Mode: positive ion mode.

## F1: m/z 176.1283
- 176.1282 = 100 "C8H18NO3+ precursor"
- 140.1072 = 50 "C8H14NO+ (loss of 2 H2O)"
- 101.0599 = 35 "C5H9O2+ (loss of C3H9NO)"
- 70.0655 = 27 "C4H8N+"
- 159.0766 = 20
- 112.1122 = 16 "C7H14N+ (loss of CH2O2 + H2O)"
- 76.0760 = 15 "C3H10NO+"
- 158.1178 = 15 "C8H16NO2+ (loss of H2O)"
- 58.0657 = 15 "C3H8N+"
- 55.0548 = 14 "C4H7+"
- 113.0711 = 14
- 84.9600 = 13
- 149.0124 = 11
- 116.0708 = 11 "C5H10NO2+ (loss of C3H8O)"
- 115.0868 = 10
- 112.0759 = 10 "C6H10NO+ (loss of C2H8O2)"
- 83.0494 = 9 "C5H7O+ (loss of C3H11NO2)"
- 60.0561 = 7
Which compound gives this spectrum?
[M+H]+ of C8H17NO3; best candidate, uncertain: 5-(2-hydroxypropylamino)pentanoic acid, CC(O)CNCCCCC(=O)O. RT 18 s.
Possible structures for C8H17NO3 [M+H]+ (probability): 5-(2-hydroxypropylamino)pentanoic acid, CC(O)CNCCCCC(=O)O (61%) | 5-(3-hydroxypropylamino)pentanoic acid, O=C(O)CCCCNCCCO (9%) | other (30%)

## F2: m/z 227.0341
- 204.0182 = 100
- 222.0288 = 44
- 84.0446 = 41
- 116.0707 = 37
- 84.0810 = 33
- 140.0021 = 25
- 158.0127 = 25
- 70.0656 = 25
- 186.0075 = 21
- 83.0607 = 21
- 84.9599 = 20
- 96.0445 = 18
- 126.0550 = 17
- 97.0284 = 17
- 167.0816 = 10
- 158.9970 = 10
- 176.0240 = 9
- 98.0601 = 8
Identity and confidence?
Low-mass fragments fit 98.0601 C5H8NO+, 96.0445 C5H6NO+, 84.0446 C4H6NO+, 83.0607 C4H7N2+, 70.0656 C4H8N+. Commonly read as 84.0446 (glutamate or glutamine fragment), 70.0656 (proline immonium), though other structures fit. RT 19 s.

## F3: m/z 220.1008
- 220.1001 = 100 "C9H18NO3S+ precursor"
- 101.0599 = 25 "C5H9O2+"
- 202.0900 = 25 "C9H16NO2S+ (loss of H2O)"
- 74.0603 = 24 "C3H8NO+"
- 56.0500 = 16 "C3H6N+"
- 104.0531 = 15 "C4H10NS+"
- 156.1022 = 15 "C8H14NO2+ (loss of CH4OS)"
- 61.0112 = 15 "C2H5S+"
- 136.0756 = 14 "C8H10NO+ (loss of CH8O2S)"
- 154.0866 = 14 "C8H12NO2+ (loss of CH6OS)"
- 84.0810 = 13 "C5H10N+"
- 84.9599 = 12
- 118.0863 = 10 "C5H12NO2+"
- 72.0812 = 7 "C4H10N+"
- 73.0111 = 6 "C3H5S+"
- 94.0654 = 6 "C6H8N+"
- 142.0690 = 6 "C7H12NS+ (loss of C2H6O3)"
- 160.0972 = 6 "C7H14NO3+ (loss of C2H4S)"
Which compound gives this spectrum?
Ion C9H18NO3S+, likely [M+H]+ of C9H17NO3S; structure open. Likely class: Carboxylic acids and derivatives. RT 21 s.

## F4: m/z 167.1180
- 167.1182 = 100 "C9H15N2O+ precursor"
- 123.0918 = 37 "C7H11N2+ (loss of C2H4O)"
- 84.9599 = 13
- 138.0552 = 4
- 144.9977 = 3
- 102.9703 = 2
- 122.0601 = 2 "C7H8NO+ (loss of C2H7N)"
- 96.0445 = 2 "C5H6NO+ (loss of C4H9N)"
- 126.0552 = 2
- 124.0954 = 1
- 150.0552 = 1
- 130.9821 = 1
- 159.0714 = 1
- 139.0622 = 1
- 109.0761 = 1
- 120.9811 = 1
- 143.9966 = 1
- 98.0603 = 1
Annotation?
The ion is C9H15N2O+. A better scan would help confirm this. RT 21 s.

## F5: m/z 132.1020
- 86.0966 = 100 "C5H12N+ (loss of CH2O2)"
- 72.9375 = 18
- 113.9638 = 11
- 90.9478 = 8
- 132.1021 = 8 "C6H14NO2+ precursor"
- 69.0703 = 3
- 90.0551 = 3
- 87.0998 = 3
- 87.0264 = 3
- 100.0245 = 2
- 108.9584 = 1
- 61.0112 = 1
- 90.9034 = 1
- 85.0480 = 1
- 70.0656 = 1
Best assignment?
Tentatively Isoleucine, CCC(C)C(N)C(=O)O or a related isomer (C6H13NO2, [M+H]+). Likely class: Carboxylic acids and derivatives. RT 21 s.
Possible structures for C6H13NO2 [M+H]+ (probability): Isoleucine, CCC(C)C(N)C(=O)O (61%) | Leucine, CC(C)CC(N)C(=O)O (6%) | other (33%)

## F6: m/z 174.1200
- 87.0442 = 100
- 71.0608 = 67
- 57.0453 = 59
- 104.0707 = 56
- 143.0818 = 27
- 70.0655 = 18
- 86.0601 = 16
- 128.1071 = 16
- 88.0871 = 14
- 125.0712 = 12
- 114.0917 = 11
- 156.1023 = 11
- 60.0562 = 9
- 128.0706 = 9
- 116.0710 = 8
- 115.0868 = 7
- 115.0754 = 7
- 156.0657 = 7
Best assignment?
Unassigned. RT 22 s.

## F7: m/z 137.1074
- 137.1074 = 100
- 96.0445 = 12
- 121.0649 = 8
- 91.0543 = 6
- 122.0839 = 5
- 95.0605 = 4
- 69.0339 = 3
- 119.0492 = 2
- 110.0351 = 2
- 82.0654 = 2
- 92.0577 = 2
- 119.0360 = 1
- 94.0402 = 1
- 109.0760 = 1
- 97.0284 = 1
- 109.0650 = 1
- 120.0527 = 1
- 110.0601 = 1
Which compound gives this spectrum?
Ion C8H13N2+, likely [M+H]+ of C8H12N2; structure open. RT 22 s.

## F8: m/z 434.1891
- 434.1895 = 100 "C17H32N5O4S2+ precursor"
- 169.0974 = 41 "C8H13N2O2+"
- 201.0693 = 22
- 72.0811 = 17 "C4H10N+"
- 127.0868 = 15 "C6H11N2O+"
- 323.1566 = 12 "C12H27N4O2S2+"
- 416.1791 = 8 "C17H30N5O3S2+ (loss of H2O)"
- 70.0656 = 7 "C4H8N+"
- 306.1299 = 6 "C12H24N3O2S2+"
- 240.1705 = 5 "C12H22N3O2+"
- 272.1425 = 5 "C12H22N3O2S+"
- 112.0394 = 5 "C5H6NO2+"
- 159.0592 = 5 "C6H11N2OS+"
- 257.1972 = 5 "C12H25N4O2+"
- 112.1120 = 4 "C7H14N+"
- 392.1803 = 4
- 235.0570 = 4
- 183.1129 = 4 "C9H15N2O2+"
Identity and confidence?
Ion C17H32N5O4S2+, likely [M+H]+ of C17H31N5O4S2; structure open. Likely class: Carboxylic acids and derivatives. RT 23 s.

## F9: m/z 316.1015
- 179.0339 = 100 "C9H7O4+"
- 316.0993 = 83 "C11H19NNaO8+ precursor"
- 70.0656 = 68 "C4H8N+"
- 121.0287 = 60 "C7H5O2+"
- 272.1730 = 60
- 151.0393 = 60 "C8H7O3+"
- 196.0607 = 36 "C9H10NO4+"
- 167.0341 = 30 "C8H7O4+"
- 116.0708 = 28 "C5H10NO2+"
- 178.0507 = 28 "C9H8NO3+"
- 84.0809 = 28 "C5H10N+"
- 60.0449 = 27 "C2H6NO+"
- 115.0870 = 16
- 197.0449 = 15 "C9H9O5+"
- 112.0870 = 15
- 218.1247 = 14
- 182.0451 = 13 "C8H8NO4+"
- 226.0689 = 13 "C8H13NNaO5+ (loss of C3H6O3)"
Best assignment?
Tentatively N-Acetylmuramic Acid, CC(=O)NC1C(O)OC(CO)C(O)C1OC(C)C(=O)O or a related isomer (C11H19NO8, [M+Na]+). A better scan would help confirm this. RT 23 s.
Possible structures for C11H19NO8 [M+Na]+ (probability): N-Acetylmuramic Acid, CC(=O)NC1C(O)OC(CO)C(O)C1OC(C)C(=O)O (37%) | other (63%)

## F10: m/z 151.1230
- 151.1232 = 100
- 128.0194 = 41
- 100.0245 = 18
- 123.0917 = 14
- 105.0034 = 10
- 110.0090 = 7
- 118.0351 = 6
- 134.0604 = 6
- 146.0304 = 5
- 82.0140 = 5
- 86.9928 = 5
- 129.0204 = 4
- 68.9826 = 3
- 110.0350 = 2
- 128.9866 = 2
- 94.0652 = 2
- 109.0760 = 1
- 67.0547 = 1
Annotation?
The ion is C9H15N2+. A better scan would help confirm this. RT 24 s.

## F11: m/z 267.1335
- 267.1337 = 100 "C13H19N2O4+ precursor"
- 223.1445 = 83 "C12H19N2O2+ (loss of CO2)"
- 101.0598 = 57 "C5H9O2+"
- 136.0620 = 49
- 167.0819 = 42 "C8H11N2O2+"
- 208.0607 = 37 "C10H10NO4+ (loss of C3H9N)"
- 123.0917 = 35 "C7H11N2+"
- 55.0548 = 25 "C4H7+"
- 150.0550 = 18 "C8H8NO2+"
- 121.0763 = 13 "C7H9N2+"
- 164.0706 = 13 "C9H10NO2+"
- 83.0494 = 10 "C5H7O+"
- 192.9109 = 9
- 248.9005 = 5
- 87.0443 = 5 "C4H7O2+"
- 59.0497 = 4 "C3H7O+"
- 84.9599 = 4
- 249.1246 = 4 "C13H17N2O3+ (loss of H2O)"
What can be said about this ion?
Best ion formula, uncertain: C13H19N2O4+. This ion alone may not settle the call. RT 24 s.

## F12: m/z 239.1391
- 239.1396 = 100 "C12H19N2O3+ precursor"
- 224.0904 = 28
- 123.0917 = 28 "C7H11N2+"
- 179.1545 = 20
- 101.0600 = 15 "C5H9O2+"
- 139.0868 = 11 "C7H11N2O+"
- 84.9599 = 10
- 136.0761 = 10 "C8H10NO+"
- 195.1133 = 9 "C10H15N2O2+ (loss of C2H4O)"
- 179.0566 = 9
- 163.0866 = 5 "C9H11N2O+ (loss of C3H8O2)"
- 109.0764 = 4 "C6H9N2+"
- 194.0828 = 4
- 72.0813 = 4 "C4H10N+"
- 135.0921 = 4 "C8H11N2+"
- 84.0811 = 4 "C5H10N+"
- 70.0656 = 4 "C4H8N+"
- 55.0549 = 3 "C4H7+"
Annotation?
Ion C12H19N2O3+, likely [M+H]+ of C12H18N2O3; structure open. A better scan would help confirm this. RT 25 s.
Possible structures for C12H18N2O3 [M+H]+ (probability): NCCCNC(Cc1ccc(O)cc1)C(=O)O (31%) | other (69%)

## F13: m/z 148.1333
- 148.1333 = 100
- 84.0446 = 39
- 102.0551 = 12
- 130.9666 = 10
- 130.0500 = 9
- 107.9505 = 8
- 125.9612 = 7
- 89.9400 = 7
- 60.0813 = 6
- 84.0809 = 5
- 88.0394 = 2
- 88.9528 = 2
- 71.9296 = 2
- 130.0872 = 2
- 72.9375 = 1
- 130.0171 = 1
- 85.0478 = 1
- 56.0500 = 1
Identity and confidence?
Best ion formula, uncertain: C7H18NO2+. RT 25 s.

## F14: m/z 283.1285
- 283.1289 = 100 "C13H19N2O5+ precursor"
- 239.1379 = 25
- 123.0919 = 23 "C7H11N2+"
- 74.0604 = 13 "C3H8NO+"
- 182.0821 = 8 "C9H12NO3+"
- 101.0594 = 8 "C5H9O2+"
- 167.0814 = 7 "C8H11N2O2+"
- 237.1237 = 7 "C12H17N2O3+ (loss of CH2O2)"
- 109.0762 = 6 "C6H9N2+"
- 150.0780 = 6 "C8H10N2O+•"
- 136.0754 = 6 "C8H10NO+"
- 84.0444 = 6 "C4H6NO+"
- 150.1158 = 6 "C9H14N2+•"
- 73.0666 = 5
Annotation?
The ion is C13H19N2O5+. Likely class: Carboxylic acids and derivatives. A better scan would help confirm this. RT 26 s.

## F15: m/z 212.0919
- 212.0910 = 100 "C10H14NO4+ precursor"
- 167.1180 = 66
- 112.0393 = 65 "C5H6NO2+"
- 101.0599 = 62 "C5H9O2+"
- 152.0710 = 29 "C8H10NO2+ (loss of C2H4O2)"
- 55.0548 = 23 "C4H7+"
- 70.0656 = 15 "C4H8N+"
- 193.9296 = 9
- 111.0558 = 8
- 189.0074 = 8
- 83.0493 = 7 "C5H7O+"
- 139.0385 = 7 "C7H7O3+ (loss of C3H7NO)"
- 194.0803 = 7
- 110.0603 = 6 "C6H8NO+"
- 121.0651 = 6 "C8H9O+ (loss of C2H5NO3)"
- 188.9251 = 5
- 87.0444 = 5 "C4H7O2+"
- 169.0966 = 5
What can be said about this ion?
Ion C10H14NO4+, likely [M+H]+ of C10H13NO4; structure open. RT 26 s.

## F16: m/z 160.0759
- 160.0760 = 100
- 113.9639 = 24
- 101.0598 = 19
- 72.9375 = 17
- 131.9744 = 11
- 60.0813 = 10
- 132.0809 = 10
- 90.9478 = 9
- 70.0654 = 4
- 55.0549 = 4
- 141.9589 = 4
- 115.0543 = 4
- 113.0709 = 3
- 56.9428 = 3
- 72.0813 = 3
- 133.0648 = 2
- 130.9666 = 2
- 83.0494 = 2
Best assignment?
Best ion formula, uncertain: C10H10NO+. RT 26 s.

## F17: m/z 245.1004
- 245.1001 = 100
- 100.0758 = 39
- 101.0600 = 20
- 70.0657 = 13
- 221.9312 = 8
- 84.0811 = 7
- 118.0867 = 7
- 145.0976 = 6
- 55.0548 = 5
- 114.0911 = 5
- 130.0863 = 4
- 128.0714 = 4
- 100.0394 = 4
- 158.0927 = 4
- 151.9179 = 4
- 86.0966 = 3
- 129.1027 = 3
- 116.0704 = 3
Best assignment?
Low-mass fragments fit 129.1027 C6H13N2O+, 128.0714 C6H10NO2+, 116.0704 C5H10NO2+, 101.0600 C5H9O2+, 100.0758 C5H10NO+, 100.0394 C4H6NO2+, 86.0966 C5H12N+, 84.0811 C5H10N+, 70.0657 C4H8N+, 55.0548 C4H7+. Commonly read as 84.0811 (lysine or pipecolate immonium), 70.0657 (proline immonium), though other structures fit. RT 27 s.

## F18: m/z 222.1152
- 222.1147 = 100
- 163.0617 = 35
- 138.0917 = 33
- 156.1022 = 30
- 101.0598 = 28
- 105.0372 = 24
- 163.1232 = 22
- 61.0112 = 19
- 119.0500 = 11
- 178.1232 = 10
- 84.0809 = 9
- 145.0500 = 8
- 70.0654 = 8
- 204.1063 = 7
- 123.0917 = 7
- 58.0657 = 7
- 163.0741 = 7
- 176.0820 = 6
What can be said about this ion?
Low-mass fragments fit 101.0598 C5H9O2+, 84.0809 C5H10N+, 70.0654 C4H8N+, 58.0657 C3H8N+. Commonly read as 84.0809 (lysine or pipecolate immonium), 70.0654 (proline immonium), though other structures fit. RT 27 s.

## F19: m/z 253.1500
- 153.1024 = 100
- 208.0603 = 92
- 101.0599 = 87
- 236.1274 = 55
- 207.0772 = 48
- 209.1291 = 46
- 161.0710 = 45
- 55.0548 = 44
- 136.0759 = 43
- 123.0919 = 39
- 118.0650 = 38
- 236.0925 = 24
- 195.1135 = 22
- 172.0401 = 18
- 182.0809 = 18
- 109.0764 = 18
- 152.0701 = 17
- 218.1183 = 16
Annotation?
Low-mass fragments fit 123.0919 C7H11N2+, 118.0650 C8H8N+, 109.0764 C6H9N2+. RT 28 s.

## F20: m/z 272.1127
- 272.1127 = 100 "C12H18NO6+ precursor"
- 91.0544 = 58 "C7H7+"
- 70.0654 = 46 "C4H8N+"
- 100.0394 = 41 "C4H6NO2+"
- 154.0865 = 40 "C8H12NO2+"
- 60.0450 = 23 "C2H6NO+"
- 172.0971 = 23 "C8H14NO3+"
- 119.0492 = 21 "C8H7O+"
- 137.0602 = 13 "C8H9O2+"
- 166.0868 = 13 "C9H12NO2+"
- 109.0650 = 13 "C7H9O+"
- 84.9600 = 11
- 73.0290 = 9 "C3H5O2+"
- 101.0237 = 9 "C4H5O3+"
- 84.0810 = 9 "C5H10N+"
- 192.9108 = 8
- 130.0980 = 8
- 81.0702 = 8 "C6H9+"
Identity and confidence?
Best ion formula, uncertain: C12H18NO6+. This ion alone may not settle the call. RT 28 s.

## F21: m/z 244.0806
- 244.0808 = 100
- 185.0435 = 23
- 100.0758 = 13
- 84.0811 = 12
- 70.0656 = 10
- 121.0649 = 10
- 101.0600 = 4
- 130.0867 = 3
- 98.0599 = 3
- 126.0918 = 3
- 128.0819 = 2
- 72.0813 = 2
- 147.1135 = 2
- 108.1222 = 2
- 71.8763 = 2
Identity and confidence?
Low-mass fragments fit 130.0867 C6H12NO2+, 128.0819 C5H10N3O+, 126.0918 C7H12NO+, 101.0600 C5H9O2+, 100.0758 C5H10NO+, 84.0811 C5H10N+, 72.0813 C4H10N+, 70.0656 C4H8N+. Commonly read as 84.0811 (lysine or pipecolate immonium), 70.0656 (proline immonium), though other structures fit. RT 28 s.

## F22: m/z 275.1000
- 275.1004 = 100 "C12H16N2NaO4+ precursor"
- 138.0554 = 14 "C7H8NO2+"
- 101.0600 = 14 "C5H9O2+"
- 118.0869 = 5 "C5H12NO2+"
- 86.0968 = 4 "C5H12N+"
- 228.0637 = 4 "C11H11NNaO3+ (loss of CH5NO)"
- 157.0085 = 3
- 72.0811 = 3 "C4H10N+"
- 112.0755 = 3 "C6H10NO+"
- 84.0811 = 3 "C5H10N+"
- 245.0918 = 3
- 100.0760 = 3 "C5H10NO+"
- 72.9696 = 3
- 63.0752 = 3
Best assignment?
Best ion formula, uncertain: C12H16N2NaO4+. RT 29 s.

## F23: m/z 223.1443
- 123.0918 = 100 "C7H11N2+"
- 223.1444 = 90 "C12H19N2O2+ precursor"
- 101.0599 = 80 "C5H9O2+"
- 55.0548 = 39 "C4H7+"
- 83.0494 = 20 "C5H7O+"
- 165.1023 = 7 "C9H13N2O+ (loss of C3H6O)"
- 59.0497 = 7 "C3H7O+"
- 124.0954 = 3
- 163.0619 = 1
Best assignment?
Best ion formula, uncertain: C12H19N2O2+. RT 29 s.

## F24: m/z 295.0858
- 123.0793 = 100 "C6H9N3+•"
- 295.0865 = 87 "C12H15N4O3S+ precursor"
- 122.0716 = 25 "C6H8N3+"
- 81.0452 = 9 "C4H5N2+"
- 137.0953 = 7
- 84.0811 = 7 "C5H10N+"
- 120.0809 = 6 "C8H10N+"
- 72.0812 = 2
- 114.1029 = 2
- 164.0825 = 2
- 114.0675 = 2
- 52.9809 = 1
What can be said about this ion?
Ion C12H15N4O3S+, likely [M+H]+ of C12H14N4O3S; structure open. RT 29 s.
Possible structures for C12H14N4O3S [M+H]+ (probability): Cc1ncc(Cn2c(C)c(CC(=O)O)sc2=O)c(N)n1 (in silico) (13%) | other (87%)

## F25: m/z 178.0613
- 160.0508 = 100 "C8H6N3O+ (loss of H2O)"
- 178.0612 = 25 "C8H8N3O2+ precursor"
- 119.0493 = 14
- 58.0657 = 5
- 91.0546 = 5 "C7H7+ (loss of CHN3O2)"
- 161.0543 = 5
- 160.0753 = 4
- 136.0759 = 2
- 155.9752 = 2
- 89.0598 = 2
- 88.0218 = 1
- 147.1905 = 1
- 72.9377 = 1
- 80.9536 = 1
Identity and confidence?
Ion C8H8N3O2+, likely [M+H]+ of C8H7N3O2; structure open. RT 30 s.

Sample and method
Sample origin: Rattus norvegicus
Instrument: Q Exactive
Preparation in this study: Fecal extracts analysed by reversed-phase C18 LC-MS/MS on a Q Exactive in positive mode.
Treatment: control diet
Material: feces
Setting: chronic disruption of rhythms
Dataset: ONR Primary - Rat - fecal
